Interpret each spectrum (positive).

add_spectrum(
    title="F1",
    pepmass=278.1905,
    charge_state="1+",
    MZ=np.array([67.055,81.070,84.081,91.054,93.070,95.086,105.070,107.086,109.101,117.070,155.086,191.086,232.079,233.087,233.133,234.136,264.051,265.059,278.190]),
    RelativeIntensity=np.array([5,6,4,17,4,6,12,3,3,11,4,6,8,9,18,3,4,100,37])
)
Ion formula probably C20H24N+. Much of the strong signal is not assigned to this ion. Retention time: 4.8 min.

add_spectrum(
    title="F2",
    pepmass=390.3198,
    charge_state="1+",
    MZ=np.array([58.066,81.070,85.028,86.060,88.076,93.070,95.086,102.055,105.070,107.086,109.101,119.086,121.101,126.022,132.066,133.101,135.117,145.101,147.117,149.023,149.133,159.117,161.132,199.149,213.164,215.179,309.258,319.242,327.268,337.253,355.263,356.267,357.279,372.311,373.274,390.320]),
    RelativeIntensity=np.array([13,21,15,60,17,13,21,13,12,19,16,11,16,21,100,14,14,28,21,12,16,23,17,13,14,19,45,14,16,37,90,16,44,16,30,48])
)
Ion C21H44NO5+, likely [M+H]+ of C21H43NO5; structure open. Retention time: 5.0 min.
Fragment ions: 58.066 = C3H8N+; 81.070 = C6H9+; 85.028 = C4H5O2+; 86.060 = C4H8NO+; 88.076 = C4H10NO+; 93.070 = C7H9+; 95.086 = C7H11+; 102.055 = C4H8NO2+; 105.070 = C8H9+; 107.086 = C8H11+; 109.101 = C8H13+; 119.086 = C9H11+; 121.101 = C9H13+; 132.066 = C5H10NO3+; 133.101 = C10H13+; 135.117 = C10H15+; 145.101 = C11H13+; 147.117 = C11H15+; 149.133 = C11H17+; 159.117 = C12H15+; 161.132 = C12H17+; 199.149 = C15H19+; 213.164 = C16H21+; 372.311 = C21H42NO4+; 390.320 = C21H44NO5+ (precursor)

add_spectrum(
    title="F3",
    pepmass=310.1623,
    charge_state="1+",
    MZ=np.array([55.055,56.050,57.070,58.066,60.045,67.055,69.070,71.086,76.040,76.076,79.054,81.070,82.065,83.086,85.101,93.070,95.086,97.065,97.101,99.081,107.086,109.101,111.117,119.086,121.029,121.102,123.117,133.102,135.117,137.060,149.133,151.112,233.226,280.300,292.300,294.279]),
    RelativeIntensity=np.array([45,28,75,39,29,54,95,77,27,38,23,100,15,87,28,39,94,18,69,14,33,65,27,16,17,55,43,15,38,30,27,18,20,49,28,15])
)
Formula candidates: C20H24NS+, score 0.37. By mass alone: 151.112 C10H15O+, 149.133 C11H17+, 135.117 C10H15+, 133.102 C10H13+, 123.117 C9H15+, 121.102 C9H13+, 119.086 C9H11+, 111.117 C8H15+, 109.101 C8H13+, 107.086 C8H11+, 99.081 C6H11O+, 97.101 C7H13+, 97.065 C6H9O+, 95.086 C7H11+, 93.070 C7H9+, 85.101 C6H13+, 83.086 C6H11+, 82.065 C5H8N+, 81.070 C6H9+, 79.054 C6H7+, 76.076 C3H10NO+, 76.040 C2H6NO2+, 71.086 C5H11+, 69.070 C5H9+, 67.055 C5H7+, 60.045 C2H6NO+, 58.066 C3H8N+, 57.070 C4H9+, 56.050 C3H6N+, 55.055 C4H7+. Retention time: 5.4 min.

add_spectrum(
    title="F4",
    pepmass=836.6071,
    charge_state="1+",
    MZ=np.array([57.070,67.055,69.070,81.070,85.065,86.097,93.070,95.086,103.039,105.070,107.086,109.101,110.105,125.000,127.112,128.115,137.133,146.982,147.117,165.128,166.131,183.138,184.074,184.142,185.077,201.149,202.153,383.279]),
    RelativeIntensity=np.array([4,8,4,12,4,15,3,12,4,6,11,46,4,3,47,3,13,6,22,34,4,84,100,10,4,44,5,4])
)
By mass alone: 165.128 C11H17O+, 147.117 C11H15+, 137.133 C10H17+, 127.112 C8H15O+, 109.101 C8H13+, 107.086 C8H11+, 105.070 C8H9+, 95.086 C7H11+, 86.097 C5H12N+, 81.070 C6H9+, 67.055 C5H7+. Retention time: 5.7 min.

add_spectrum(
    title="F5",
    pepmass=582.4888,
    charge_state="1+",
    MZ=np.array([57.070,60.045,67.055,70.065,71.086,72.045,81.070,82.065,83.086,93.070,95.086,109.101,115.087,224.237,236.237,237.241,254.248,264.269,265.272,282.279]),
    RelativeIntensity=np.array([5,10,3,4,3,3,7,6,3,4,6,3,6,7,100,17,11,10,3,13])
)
Formula candidates: C38H64NO3+, score 0.71. If C38H64NO3+: main product ions: 282.279 C18H36NO+, 264.269 C18H34N+, 254.248 C16H32NO+, 236.237 C16H30N+, 224.237 C15H30N+, 95.086 C7H11+, 82.065 C5H8N+, 81.070 C6H9+, 60.045 C2H6NO+, 57.070 C4H9+. Retention time: 6.2 min.

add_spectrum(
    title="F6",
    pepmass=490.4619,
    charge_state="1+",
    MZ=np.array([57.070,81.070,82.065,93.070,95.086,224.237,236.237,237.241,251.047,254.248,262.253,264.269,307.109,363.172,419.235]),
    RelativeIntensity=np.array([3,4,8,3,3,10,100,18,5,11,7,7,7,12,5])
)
Tentatively the lipid Cer 32:2;O2 (C32H61NO3, [M+H-H2O]+). Retention time: 6.4 min.
Fragment ions: 82.065 = C5H8N+; 224.237 = C15H30N+; 236.237 = C16H30N+; 254.248 = C16H32NO+; 262.253 = C18H32N+; 264.269 = C18H34N+

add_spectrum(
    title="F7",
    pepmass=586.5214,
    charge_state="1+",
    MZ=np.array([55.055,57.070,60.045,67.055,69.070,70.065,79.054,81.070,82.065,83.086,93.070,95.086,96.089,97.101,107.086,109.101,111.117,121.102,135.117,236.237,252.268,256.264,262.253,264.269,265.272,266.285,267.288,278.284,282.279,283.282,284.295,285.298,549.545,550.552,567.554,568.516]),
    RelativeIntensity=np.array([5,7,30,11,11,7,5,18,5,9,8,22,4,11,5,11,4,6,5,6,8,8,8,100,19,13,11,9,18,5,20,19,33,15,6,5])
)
Ion C38H68NO3+, likely [M+H]+ of C38H67NO3; structure open. Retention time: 6.6 min.
Fragment ions: 55.055 = C4H7+; 57.070 = C4H9+; 60.045 = C2H6NO+; 67.055 = C5H7+; 69.070 = C5H9+; 70.065 = C4H8N+; 79.054 = C6H7+; 81.070 = C6H9+; 82.065 = C5H8N+; 83.086 = C6H11+; 93.070 = C7H9+; 95.086 = C7H11+; 97.101 = C7H13+; 107.086 = C8H11+; 109.101 = C8H13+; 111.117 = C8H15+; 121.102 = C9H13+; 135.117 = C10H15+; 236.237 = C16H30N+; 252.268 = C17H34N+; 256.264 = C16H34NO+; 262.253 = C18H32N+; 264.269 = C18H34N+; 266.285 = C18H36N+; 278.284 = C19H36N+; 282.279 = C18H36NO+; 284.295 = C18H38NO+

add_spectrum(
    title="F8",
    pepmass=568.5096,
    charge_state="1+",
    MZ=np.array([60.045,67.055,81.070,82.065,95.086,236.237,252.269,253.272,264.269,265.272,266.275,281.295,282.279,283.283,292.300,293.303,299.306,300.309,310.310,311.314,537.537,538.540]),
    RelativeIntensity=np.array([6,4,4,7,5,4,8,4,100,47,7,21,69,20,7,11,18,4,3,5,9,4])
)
Probably Cer 38:5;O2, C38H67NO3, as [M+H-H2O]+. Retention time: 6.8 min.
Fragment ions: 60.045 = C2H6NO+; 81.070 = C6H9+; 82.065 = C5H8N+; 95.086 = C7H11+; 252.269 = C17H34N+; 264.269 = C18H34N+; 282.279 = C18H36NO+; 292.300 = C20H38N+

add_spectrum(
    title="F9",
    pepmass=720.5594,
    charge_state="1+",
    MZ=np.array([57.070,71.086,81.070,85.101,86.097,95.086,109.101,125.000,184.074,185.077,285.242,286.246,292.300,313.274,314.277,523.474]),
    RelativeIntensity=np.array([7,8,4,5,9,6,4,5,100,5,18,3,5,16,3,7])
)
By mass alone: 95.086 C7H11+, 86.097 C5H12N+, 71.086 C5H11+, 57.070 C4H9+. Retention time: 7.0 min.

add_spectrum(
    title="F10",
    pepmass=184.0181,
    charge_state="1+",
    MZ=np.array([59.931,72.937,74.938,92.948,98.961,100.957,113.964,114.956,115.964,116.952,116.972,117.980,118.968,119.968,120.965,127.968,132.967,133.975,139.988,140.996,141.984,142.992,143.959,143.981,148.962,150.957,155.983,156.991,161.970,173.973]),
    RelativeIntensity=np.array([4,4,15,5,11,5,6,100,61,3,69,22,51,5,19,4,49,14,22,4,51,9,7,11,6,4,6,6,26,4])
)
Likely inorganic or metal-containing ion. Retention time: 7.6 min.

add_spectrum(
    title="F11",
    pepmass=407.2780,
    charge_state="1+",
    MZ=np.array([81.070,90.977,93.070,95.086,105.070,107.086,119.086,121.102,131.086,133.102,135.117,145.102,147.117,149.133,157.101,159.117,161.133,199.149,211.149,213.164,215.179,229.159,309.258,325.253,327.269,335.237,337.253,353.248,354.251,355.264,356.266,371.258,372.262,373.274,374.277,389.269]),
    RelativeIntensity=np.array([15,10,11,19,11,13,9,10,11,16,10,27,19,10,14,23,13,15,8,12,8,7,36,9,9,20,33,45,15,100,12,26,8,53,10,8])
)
The ion is C24H39O5+. Class: Steroids and steroid derivatives. Retention time: 8.0 min.
Fragment ions: 81.070 = C6H9+; 93.070 = C7H9+; 95.086 = C7H11+; 105.070 = C8H9+; 107.086 = C8H11+; 119.086 = C9H11+; 121.102 = C9H13+; 131.086 = C10H11+; 133.102 = C10H13+; 135.117 = C10H15+; 145.102 = C11H13+; 147.117 = C11H15+; 149.133 = C11H17+; 157.101 = C12H13+; 159.117 = C12H15+; 161.133 = C12H17+; 199.149 = C15H19+; 211.149 = C16H19+; 213.164 = C16H21+; 215.179 = C16H23+; 229.159 = C16H21O+; 309.258 = C23H33+; 325.253 = C23H33O+; 327.269 = C23H35O+; 335.237 = C24H31O+; 353.248 = C24H33O2+; 371.258 = C24H35O3+; 389.269 = C24H37O4+

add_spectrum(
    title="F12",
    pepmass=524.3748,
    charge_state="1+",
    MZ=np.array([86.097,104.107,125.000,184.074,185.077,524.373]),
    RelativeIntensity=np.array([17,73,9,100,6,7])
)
By mass alone: 104.107 C5H14NO+, 86.097 C5H12N+. Commonly read as 104.107 (choline), though other structures fit. Retention time: 8.5 min.

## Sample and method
Organism: Mus musculus
Mass spectrometer: Q-Exactive
Material: feces
Title: assorted dataset
